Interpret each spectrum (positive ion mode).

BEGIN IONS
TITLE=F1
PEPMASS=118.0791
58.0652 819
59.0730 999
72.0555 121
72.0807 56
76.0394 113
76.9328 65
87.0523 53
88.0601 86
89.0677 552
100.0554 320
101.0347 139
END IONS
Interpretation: No formula scored well. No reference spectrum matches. The spectrum may be mixed. Eluted at 9.6 min. CE 40.

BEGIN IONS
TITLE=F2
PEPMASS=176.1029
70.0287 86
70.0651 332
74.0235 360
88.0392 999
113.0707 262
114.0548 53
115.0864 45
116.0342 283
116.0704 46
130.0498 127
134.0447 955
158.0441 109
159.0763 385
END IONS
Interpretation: Mass differences fit NH3 to 159.0763. Main product ions: 159.0763 C6H11N2O3+, 88.0392 C3H6NO2+. Likely Citrulline, NC(=O)NCCCC(N)C(=O)O or a close isomer (C6H13N3O3, [M+H]+). Confidence 0.76. The spectrum may be mixed. Eluted at 9.7 min. CE 40.
Chance of each structure for C6H13N3O3 [M+H]+: Citrulline, NC(=O)NCCCC(N)C(=O)O: 0.49 | other: 0.51

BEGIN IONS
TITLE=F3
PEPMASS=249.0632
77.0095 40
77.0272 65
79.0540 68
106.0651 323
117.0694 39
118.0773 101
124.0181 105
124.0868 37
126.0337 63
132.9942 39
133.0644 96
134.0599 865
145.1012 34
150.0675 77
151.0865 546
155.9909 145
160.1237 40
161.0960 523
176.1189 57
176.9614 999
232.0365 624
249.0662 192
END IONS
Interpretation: Mass differences fit NH3 to 232.0365, H3PO4 to 151.0865. Fragment formulas: 232.0365 C8H11NO5P+, 151.0865 C8H11N2O+, 134.0599 C8H8NO+. Likely formula C8H13N2O5P ([M+H]+, ion C8H14N2O5P+). Likely class: Pyridines and derivatives. Confidence 0.99. Eluted at 9.6 min. CE 40.
Chance of each structure for C8H13N2O5P [M+H]+: pyridoxamine phosphate, Cc1ncc(COP(=O)(O)O)c(CN)c1O: 0.45 | other: 0.55

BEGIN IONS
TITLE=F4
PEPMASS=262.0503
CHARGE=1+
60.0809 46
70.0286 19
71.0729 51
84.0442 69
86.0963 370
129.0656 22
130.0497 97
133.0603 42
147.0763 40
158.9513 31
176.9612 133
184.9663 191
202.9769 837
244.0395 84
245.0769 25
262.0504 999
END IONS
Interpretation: Mass differences fit H2O to 244.0395, C3H9N to 202.9769. Fragments with one fitting formula: 130.0497 C5H8NO3+, 84.0442 C4H6NO+, 60.0809 C3H10N+. Tentative formulas, best first: C6H17NO6PS+, score 0.20; C11H13NNaO3S+, score 0.12. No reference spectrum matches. Eluted at 9.7 min. CE 40.

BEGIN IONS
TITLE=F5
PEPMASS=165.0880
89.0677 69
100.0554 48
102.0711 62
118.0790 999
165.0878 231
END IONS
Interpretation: Ion formula probably C8H14NaO2+. Another ion of the same compound would help confirm this. Some main peaks are unassigned, so the spectrum may be mixed. Eluted at 9.6 min. CE 40.

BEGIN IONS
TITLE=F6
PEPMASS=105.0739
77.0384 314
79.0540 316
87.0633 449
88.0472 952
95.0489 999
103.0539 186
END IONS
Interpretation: Mass differences fit NH3 to 88.0472, H2O to 87.0633. No formula scored well. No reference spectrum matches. Eluted at 9.7 min. CE 40.

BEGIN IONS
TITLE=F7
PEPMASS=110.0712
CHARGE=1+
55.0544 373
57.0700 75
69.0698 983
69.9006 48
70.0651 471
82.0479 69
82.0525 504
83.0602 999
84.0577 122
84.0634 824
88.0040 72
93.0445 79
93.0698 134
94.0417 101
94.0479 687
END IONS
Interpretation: Mass differences fit HCN to 83.0602. Main product ions: 83.0602 C4H7N2+, 70.0651 C4H8N+, 55.0544 C4H7+. Composition C5H8N3+; not identified further. Possibly formed in the source. Some main peaks are unassigned, so the spectrum may be mixed. Eluted at 9.7 min. CE 40.

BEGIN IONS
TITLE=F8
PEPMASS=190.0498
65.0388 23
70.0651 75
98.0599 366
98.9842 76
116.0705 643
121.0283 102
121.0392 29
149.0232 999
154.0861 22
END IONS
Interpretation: Fragment formulas: 149.0232 C8H5O3+, 121.0283 C7H5O2+. Ion formula probably C10H8NO3+. Confidence 0.86. The spectrum may be mixed. Eluted at 9.6 min. CE 40.

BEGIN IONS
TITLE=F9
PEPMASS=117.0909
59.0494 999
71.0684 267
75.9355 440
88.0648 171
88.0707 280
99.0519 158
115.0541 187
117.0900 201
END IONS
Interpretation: The ion at 59.0494 would be the monomer if this is a proton-bound dimer. Fragments with one fitting formula: 59.0494 C3H7O+. No formula scored well. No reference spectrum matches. Eluted at 9.6 min. CE 40.

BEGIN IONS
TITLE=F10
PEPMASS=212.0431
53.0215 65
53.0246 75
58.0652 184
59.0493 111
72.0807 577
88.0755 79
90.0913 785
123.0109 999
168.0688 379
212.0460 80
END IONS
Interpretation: Assigned ions: 88.0755 C4H10NO+, 72.0807 C4H10N+, 59.0493 C3H7O+, 58.0652 C3H8N+. Ion formula probably C4H11N3O5P+. The spectrum may be mixed. Eluted at 9.6 min. CE 40.

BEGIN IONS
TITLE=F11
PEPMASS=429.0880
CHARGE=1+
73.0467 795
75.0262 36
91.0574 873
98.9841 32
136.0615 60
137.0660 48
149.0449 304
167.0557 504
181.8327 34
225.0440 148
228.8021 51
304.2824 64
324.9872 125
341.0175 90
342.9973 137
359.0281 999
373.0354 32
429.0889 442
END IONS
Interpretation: Likely siloxane background ion. Confidence 0.95. Eluted at 9.6 min. CE 40.

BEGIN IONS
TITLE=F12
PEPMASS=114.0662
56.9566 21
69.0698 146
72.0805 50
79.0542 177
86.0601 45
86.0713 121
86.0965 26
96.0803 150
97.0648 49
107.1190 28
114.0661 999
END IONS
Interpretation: Mass differences fit CO to 86.0713. Composition C4H8N3O+; not identified further. Another ion of the same compound would help confirm this. The spectrum may be mixed. Eluted at 9.7 min. CE 40.

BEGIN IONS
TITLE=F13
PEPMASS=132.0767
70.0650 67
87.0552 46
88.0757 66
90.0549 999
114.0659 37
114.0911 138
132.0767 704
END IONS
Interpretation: Peaks explained: 90.0549 C3H8NO2+, 87.0552 C3H7N2O+. [M+H]+ of C4H9N3O2, probably Creatine, CN(CC(=O)O)C(=N)N. Likely class: Carboxylic acids and derivatives. Confidence 0.83. Eluted at 9.7 min. CE 40.
Chance of each structure for C4H9N3O2 [M+H]+: Creatine, CN(CC(=O)O)C(=N)N: 0.83 | other: 0.17

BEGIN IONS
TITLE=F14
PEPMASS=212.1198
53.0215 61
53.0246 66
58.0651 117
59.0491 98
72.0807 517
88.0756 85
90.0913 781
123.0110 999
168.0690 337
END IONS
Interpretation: Fragments with one fitting formula: 72.0807 C4H10N+, 58.0651 C3H8N+. No formula scored well. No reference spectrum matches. The spectrum may be mixed. Eluted at 9.6 min. CE 40.

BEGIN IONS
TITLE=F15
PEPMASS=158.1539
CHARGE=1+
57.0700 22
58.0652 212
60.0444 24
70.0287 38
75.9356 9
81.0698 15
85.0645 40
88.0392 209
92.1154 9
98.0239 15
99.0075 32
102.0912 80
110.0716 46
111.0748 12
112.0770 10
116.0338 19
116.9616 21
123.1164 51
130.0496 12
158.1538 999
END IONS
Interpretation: Mass differences fit H2O + NH3 to 123.1164, C4H8 to 102.0912. Fragment formulas: 102.0912 C5H12NO+, 58.0652 C3H8N+. [M+H]+ of C9H19NO; best candidate, uncertain: 2,2,6,6-Tetramethyl-4-piperidinol, CC1(C)CC(O)CC(C)(C)N1. Confidence 0.66. Eluted at 9.6 min. CE 40.
Chance of each structure for C9H19NO [M+H]+: 2,2,6,6-Tetramethyl-4-piperidinol, CC1(C)CC(O)CC(C)(C)N1: 0.66 | other: 0.34

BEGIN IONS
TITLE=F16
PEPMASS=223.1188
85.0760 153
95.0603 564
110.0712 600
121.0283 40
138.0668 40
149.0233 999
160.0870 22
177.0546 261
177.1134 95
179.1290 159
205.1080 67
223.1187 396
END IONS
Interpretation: Fragment formulas: 179.1290 C9H15N4+, 110.0712 C5H8N3+, 95.0603 C5H7N2+. Likely formula C10H14N4O2 ([M+H]+, ion C10H15N4O2+). Likely class: Carboxylic acids and derivatives. Confidence 0.77. The spectrum may be mixed. Eluted at 9.6 min. CE 40.
Chance of each structure: Homocarnosine, NCCCC(=O)NC(Cc1cnc[nH]1)C(=O)O as [M+H-H2O]+: 0.08 | O=C(O)C(Cc1cnc[nH]1)NC1=NCCC1 as [M+H]+ (in silico): 0.05 | N=C1CCCN1C(Cc1cnc[nH]1)C(=O)O as [M+H]+ (in silico): 0.03 | other: 0.84

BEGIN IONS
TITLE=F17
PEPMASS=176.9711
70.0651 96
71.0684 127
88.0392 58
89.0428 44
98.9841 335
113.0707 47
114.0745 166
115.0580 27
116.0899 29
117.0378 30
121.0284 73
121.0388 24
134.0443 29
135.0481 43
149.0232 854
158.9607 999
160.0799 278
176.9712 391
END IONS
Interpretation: Mass differences fit H2O to 158.9607. Ion formula probably CH7O6P2+. This spectrum alone may not be enough to confirm it. The spectrum may be mixed. Eluted at 9.6 min. CE 40.

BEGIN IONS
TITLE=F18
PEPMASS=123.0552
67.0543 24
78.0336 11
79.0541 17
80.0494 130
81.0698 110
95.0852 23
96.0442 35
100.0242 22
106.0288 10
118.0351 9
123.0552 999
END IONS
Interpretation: Mass differences fit HCN to 96.0442, HNCO to 80.0494. Peaks explained: 96.0442 C5H6NO+, 80.0494 C5H6N+, 67.0543 C5H7+. [M+H]+ of C6H6N2O; best candidate, uncertain: Nicotinamide, NC(=O)c1cccnc1. Likely class: Pyridines and derivatives. Confidence 0.62. Eluted at 9.6 min. CE 40.
Chance of each structure for C6H6N2O [M+H]+: Nicotinamide, NC(=O)c1cccnc1: 0.62 | other: 0.38

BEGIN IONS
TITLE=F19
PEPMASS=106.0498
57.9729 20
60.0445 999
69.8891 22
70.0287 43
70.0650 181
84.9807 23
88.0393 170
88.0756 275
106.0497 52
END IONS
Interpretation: Mass differences fit H2O to 88.0393, CH2O2 to 60.0445. Assigned ions: 88.0393 C3H6NO2+, 60.0445 C2H6NO+. [M+H]+ of C3H7NO3, probably SERINE, NC(CO)C(=O)O. Confidence 0.85. Eluted at 9.6 min. CE 40.
Chance of each structure for C3H7NO3 [M+H]+: SERINE, NC(CO)C(=O)O: 0.85 | other: 0.15

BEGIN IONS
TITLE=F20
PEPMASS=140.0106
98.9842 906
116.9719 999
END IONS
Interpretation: Likely inorganic or metal-containing ion. A better scan would help confirm this. Confidence 0.78. Eluted at 9.6 min. CE 40.

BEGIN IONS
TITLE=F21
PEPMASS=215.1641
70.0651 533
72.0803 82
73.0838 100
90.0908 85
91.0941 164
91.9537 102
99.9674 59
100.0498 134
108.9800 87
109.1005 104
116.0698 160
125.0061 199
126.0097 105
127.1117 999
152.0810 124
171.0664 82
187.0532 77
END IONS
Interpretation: Fragments with one fitting formula: 127.1117 C8H15O+, 109.1005 C8H13+. No formula scored well. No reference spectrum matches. Eluted at 9.6 min. CE 40.

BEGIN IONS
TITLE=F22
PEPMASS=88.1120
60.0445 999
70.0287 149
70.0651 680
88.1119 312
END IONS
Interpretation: Composition C5H14N+; not identified further. The spectrum may be mixed. Eluted at 9.6 min. CE 40.

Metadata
Instrument: Thermo Q Exactive HF-X Orbitrap
Run type: pooled QC
Method: data-dependent MS/MS, positive mode
Run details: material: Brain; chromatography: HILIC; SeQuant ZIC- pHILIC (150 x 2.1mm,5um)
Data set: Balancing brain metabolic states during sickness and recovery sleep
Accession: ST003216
